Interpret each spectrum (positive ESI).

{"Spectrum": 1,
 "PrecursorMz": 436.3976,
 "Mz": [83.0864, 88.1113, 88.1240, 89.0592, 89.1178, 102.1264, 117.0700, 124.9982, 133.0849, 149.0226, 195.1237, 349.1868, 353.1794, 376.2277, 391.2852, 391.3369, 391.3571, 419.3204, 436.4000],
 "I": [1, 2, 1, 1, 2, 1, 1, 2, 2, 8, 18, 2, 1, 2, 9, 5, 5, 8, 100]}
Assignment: Best ion formula, uncertain: C24H54NO5+. This scan alone may not settle the call. Retention 2.6 min.

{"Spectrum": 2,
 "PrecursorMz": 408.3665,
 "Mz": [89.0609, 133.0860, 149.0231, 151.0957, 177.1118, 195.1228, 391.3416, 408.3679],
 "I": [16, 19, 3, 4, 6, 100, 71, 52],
 "label": ["", "", "", "", "", "C8H19O5+", "C22H47O5+ (NH3 lost)", "precursor"]}
Assignment: [M+NH4]+ of C22H46O5; a weak lead is 2-[2-[2-(2-tetradecoxyethoxy)ethoxy]ethoxy]ethanol, CCCCCCCCCCCCCCOCCOCCOCCOCCO or something close to it. Likely class: Organooxygen compounds. Estimated probability 0.51. Retention 2.6 min.
Candidates for C22H46O5 [M+NH4]+, with the chance of each: 2-[2-[2-(2-tetradecoxyethoxy)ethoxy]ethoxy]ethanol, CCCCCCCCCCCCCCOCCOCCOCCOCCO 51%; something else 49%

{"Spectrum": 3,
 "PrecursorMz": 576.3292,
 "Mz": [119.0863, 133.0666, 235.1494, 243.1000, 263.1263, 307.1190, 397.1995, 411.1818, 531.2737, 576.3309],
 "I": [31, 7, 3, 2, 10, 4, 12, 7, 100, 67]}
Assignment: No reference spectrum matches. Formula: undetermined. Mass differences fit C2H7N to 531.2737. By mass alone: 119.0863 C9H11+. Retention 2.6 min.

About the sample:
Source: Rattus norvegicus
Sex: Female
Treatment: untrained control
Method: RP LC-QTOF
Material: plasma
Time: 106 week of age
Strain: high responder to training (HRT)
Study: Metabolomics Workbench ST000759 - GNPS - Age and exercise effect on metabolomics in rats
